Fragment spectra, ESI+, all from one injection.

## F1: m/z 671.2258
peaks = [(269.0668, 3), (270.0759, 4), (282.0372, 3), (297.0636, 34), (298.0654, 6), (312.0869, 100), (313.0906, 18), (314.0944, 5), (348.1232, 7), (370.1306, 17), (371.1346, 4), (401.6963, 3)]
Likely formula C36H34N2O11 ([M+H]+, ion C36H35N2O11+). Elutes at 6.1 min.
Assigned peaks: 270.0759: C15H12NO4+ | 297.0636: C16H11NO5+• | 312.0869: C17H14NO5+ | 348.1232: C21H18NO4+

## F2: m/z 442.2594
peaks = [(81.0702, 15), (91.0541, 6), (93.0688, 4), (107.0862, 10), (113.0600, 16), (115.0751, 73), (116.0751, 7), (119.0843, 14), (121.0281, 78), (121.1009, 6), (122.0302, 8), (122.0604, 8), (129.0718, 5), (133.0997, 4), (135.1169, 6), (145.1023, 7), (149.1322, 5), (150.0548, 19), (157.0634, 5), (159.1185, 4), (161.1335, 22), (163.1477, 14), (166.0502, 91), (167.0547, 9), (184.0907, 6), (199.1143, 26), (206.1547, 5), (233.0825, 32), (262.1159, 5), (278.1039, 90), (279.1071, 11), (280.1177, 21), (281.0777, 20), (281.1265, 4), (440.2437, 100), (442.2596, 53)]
Candidate ion formulas, none certain: C26H36NO5+ (score 0.63, explains 79%). If C26H36NO5+: fragments: 280.1177 C14H18NO5+, 278.1039 C14H16NO5+, 206.1547 C13H20NO+, 166.0502 C8H8NO3+, 163.1477 C12H19+, 161.1335 C12H17+, 150.0548 C8H8NO2+, 149.1322 C11H17+, 135.1169 C10H15+, 122.0604 C7H8NO+, 121.1009 C9H13+, 121.0281 C7H5O2+, 115.0751 C6H11O2+, 113.0600 C6H9O2+, 107.0862 C8H11+, 93.0688 C7H9+, 91.0541 C7H7+, 81.0702 C6H9+. Elutes at 7.5 min.

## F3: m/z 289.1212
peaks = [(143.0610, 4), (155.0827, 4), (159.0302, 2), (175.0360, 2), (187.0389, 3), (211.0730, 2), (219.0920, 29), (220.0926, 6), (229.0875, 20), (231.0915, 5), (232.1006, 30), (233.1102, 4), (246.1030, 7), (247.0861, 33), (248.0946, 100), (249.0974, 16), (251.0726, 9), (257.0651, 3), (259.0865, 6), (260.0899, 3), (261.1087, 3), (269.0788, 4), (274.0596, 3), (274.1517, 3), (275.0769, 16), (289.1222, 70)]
Candidate ion formulas, none certain: C15H18ClN4+ (score 0.52, explains 53%); C12H21N2O4S+ (score 0.09, explains 54%). The first would be C15H17ClN4 as [M+H]+. If C15H18ClN4+: peaks explained: 248.0946 C13H15ClN3+, 143.0610 C9H7N2+. Elutes at 8.2 min.

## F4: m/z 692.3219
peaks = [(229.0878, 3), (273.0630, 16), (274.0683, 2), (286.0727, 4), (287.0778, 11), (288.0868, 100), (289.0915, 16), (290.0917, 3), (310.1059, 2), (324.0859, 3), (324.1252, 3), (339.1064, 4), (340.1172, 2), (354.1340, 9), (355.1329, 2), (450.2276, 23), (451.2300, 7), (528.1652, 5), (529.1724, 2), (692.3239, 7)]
Candidate ion formulas, none certain: C42H46NO8+ (score 0.23, explains 94%). Elutes at 9.1 min.

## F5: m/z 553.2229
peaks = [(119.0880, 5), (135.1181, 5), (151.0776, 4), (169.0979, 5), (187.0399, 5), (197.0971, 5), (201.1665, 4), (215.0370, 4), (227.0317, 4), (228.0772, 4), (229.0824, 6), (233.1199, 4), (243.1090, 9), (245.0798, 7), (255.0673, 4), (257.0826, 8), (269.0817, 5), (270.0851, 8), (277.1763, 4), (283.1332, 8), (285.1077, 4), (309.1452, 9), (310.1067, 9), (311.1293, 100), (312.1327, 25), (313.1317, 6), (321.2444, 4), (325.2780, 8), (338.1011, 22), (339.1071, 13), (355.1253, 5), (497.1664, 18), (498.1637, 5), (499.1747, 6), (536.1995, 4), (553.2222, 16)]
Candidate ion formulas, none certain: C26H37N2O9S+ (score 0.09, explains 90%). Elutes at 9.6 min.

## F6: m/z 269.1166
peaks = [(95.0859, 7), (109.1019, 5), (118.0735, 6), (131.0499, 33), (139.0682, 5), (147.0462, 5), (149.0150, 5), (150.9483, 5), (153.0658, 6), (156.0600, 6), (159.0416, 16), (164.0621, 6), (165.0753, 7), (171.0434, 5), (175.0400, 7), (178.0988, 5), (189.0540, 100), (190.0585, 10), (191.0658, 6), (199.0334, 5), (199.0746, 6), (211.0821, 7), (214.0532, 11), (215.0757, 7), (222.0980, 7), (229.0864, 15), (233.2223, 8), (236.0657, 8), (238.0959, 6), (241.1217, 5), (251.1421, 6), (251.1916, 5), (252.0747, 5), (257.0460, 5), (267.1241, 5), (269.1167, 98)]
Ion formula probably C17H17O3+. Elutes at 9.7 min.
Assigned peaks: 95.0859: C7H11+ | 131.0499: C9H7O+ | 171.0434: C11H7O2+ | 175.0400: C10H7O3+ | 189.0540: C11H9O3+ | 199.0746: C13H11O2+ | 229.0864: C14H13O3+ | 241.1217: C16H17O2+ | 269.1167: C17H17O3+ precursor

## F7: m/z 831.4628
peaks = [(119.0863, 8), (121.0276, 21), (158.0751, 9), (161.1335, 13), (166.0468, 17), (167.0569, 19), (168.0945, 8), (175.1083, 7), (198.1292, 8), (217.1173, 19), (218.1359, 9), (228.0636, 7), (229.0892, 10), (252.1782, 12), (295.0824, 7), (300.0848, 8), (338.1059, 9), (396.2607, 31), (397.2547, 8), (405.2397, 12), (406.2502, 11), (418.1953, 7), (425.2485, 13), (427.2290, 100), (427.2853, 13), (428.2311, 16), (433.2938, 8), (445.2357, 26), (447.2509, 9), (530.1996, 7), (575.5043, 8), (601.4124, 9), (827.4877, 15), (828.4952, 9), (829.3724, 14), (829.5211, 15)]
By mass alone: 161.1335 C12H17+, 119.0863 C9H11+. Elutes at 10.4 min.

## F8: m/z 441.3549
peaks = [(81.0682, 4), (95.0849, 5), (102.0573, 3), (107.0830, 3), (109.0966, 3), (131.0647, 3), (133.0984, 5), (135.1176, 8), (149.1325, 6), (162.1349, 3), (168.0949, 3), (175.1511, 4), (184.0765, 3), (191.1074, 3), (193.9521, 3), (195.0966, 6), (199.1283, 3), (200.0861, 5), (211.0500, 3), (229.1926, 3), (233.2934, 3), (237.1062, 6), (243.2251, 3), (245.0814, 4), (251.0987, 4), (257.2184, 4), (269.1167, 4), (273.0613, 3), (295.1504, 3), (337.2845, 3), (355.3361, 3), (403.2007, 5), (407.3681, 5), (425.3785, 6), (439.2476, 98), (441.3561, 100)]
By mass alone: 149.1325 C11H17+, 135.1176 C10H15+, 95.0849 C7H11+. Elutes at 10.6 min.

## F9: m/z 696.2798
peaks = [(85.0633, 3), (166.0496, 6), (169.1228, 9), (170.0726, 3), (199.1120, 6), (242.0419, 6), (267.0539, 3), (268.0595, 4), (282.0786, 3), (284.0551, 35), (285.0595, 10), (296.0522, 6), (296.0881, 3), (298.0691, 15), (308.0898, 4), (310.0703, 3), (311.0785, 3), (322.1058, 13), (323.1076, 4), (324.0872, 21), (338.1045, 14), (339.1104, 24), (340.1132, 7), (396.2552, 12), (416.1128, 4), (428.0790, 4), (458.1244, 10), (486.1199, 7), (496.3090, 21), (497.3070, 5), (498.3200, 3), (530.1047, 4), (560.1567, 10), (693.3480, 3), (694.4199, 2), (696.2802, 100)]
By mass alone: 169.1228 C10H17O2+. Candidate ion formulas, none certain: C40H42NO10+ (score 0.14, explains 100%). Elutes at 10.7 min.

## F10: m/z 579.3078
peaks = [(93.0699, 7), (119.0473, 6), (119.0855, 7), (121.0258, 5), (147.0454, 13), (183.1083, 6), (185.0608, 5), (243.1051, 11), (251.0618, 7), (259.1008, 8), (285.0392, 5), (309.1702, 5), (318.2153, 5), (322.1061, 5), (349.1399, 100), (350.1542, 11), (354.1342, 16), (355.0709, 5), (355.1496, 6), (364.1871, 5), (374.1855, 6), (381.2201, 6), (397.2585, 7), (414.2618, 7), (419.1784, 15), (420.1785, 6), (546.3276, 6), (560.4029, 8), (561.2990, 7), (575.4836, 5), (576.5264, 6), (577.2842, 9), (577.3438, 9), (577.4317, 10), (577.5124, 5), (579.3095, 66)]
By mass alone: 119.0855 C9H11+, 93.0699 C7H9+. Elutes at 10.7 min.

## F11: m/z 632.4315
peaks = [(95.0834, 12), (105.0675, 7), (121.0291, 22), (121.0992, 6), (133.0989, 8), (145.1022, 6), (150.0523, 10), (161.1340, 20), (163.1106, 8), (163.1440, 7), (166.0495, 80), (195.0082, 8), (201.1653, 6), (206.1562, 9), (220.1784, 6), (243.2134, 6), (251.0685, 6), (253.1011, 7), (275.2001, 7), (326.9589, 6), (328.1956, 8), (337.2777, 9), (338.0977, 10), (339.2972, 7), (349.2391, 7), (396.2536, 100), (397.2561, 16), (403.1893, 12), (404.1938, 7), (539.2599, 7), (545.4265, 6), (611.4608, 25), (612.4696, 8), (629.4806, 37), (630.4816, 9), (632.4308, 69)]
By mass alone: 163.1440 C7H19N2O2+, 145.1022 C11H13+. Elutes at 11.3 min.

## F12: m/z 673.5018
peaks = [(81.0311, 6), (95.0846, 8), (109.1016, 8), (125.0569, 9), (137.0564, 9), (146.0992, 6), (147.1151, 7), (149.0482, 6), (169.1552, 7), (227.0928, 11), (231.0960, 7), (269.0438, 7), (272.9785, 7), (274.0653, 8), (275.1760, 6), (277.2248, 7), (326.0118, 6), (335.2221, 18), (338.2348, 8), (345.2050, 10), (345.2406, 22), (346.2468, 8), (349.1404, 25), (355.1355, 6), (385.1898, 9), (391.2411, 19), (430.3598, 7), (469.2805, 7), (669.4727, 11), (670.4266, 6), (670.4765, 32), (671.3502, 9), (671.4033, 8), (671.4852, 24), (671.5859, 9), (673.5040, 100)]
By mass alone: 109.1016 C8H13+. Elutes at 12.3 min.

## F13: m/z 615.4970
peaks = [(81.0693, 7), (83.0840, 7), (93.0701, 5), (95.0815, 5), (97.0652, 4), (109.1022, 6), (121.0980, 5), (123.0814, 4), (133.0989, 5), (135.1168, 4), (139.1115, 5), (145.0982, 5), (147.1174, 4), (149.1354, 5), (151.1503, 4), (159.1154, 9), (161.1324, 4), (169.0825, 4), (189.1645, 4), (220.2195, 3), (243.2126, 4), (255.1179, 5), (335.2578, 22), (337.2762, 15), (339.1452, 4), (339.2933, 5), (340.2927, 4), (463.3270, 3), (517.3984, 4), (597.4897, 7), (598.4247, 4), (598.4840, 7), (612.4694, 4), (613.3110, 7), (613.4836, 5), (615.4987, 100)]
Ion formula probably C39H67O5+. Elutes at 12.4 min.

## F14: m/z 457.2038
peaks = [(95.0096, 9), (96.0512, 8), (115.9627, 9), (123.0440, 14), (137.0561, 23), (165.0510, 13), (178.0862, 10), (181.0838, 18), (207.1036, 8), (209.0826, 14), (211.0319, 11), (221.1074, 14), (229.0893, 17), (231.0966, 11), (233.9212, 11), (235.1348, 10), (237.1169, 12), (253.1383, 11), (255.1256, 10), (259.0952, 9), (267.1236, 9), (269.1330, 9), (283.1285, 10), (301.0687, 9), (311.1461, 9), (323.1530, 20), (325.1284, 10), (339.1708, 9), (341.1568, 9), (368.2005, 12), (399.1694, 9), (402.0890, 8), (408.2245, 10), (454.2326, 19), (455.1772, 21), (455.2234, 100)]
Ion formula probably C20H34NaO10+. The call may need more than this one scan. Some main peaks are unassigned, so the spectrum may be mixed. Elutes at 14.4 min.

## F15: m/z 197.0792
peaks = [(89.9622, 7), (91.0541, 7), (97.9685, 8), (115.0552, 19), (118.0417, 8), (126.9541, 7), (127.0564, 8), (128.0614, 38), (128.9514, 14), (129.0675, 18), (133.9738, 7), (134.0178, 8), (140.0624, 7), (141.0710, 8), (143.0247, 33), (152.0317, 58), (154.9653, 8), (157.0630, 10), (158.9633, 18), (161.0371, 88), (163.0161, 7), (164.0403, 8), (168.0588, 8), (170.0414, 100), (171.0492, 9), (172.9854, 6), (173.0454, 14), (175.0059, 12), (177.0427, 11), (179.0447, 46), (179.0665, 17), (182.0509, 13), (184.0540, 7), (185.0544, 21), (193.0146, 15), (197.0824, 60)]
By mass alone: 91.0541 C7H7+. Elutes at 15.0 min.

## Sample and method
Source: Citrus sinensis
MS platform: maXis 4G
Preparation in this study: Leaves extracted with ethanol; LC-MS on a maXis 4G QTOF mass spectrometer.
Extract: ethanol
Material: leaf
Method: maXis 4G LC-MS
Study: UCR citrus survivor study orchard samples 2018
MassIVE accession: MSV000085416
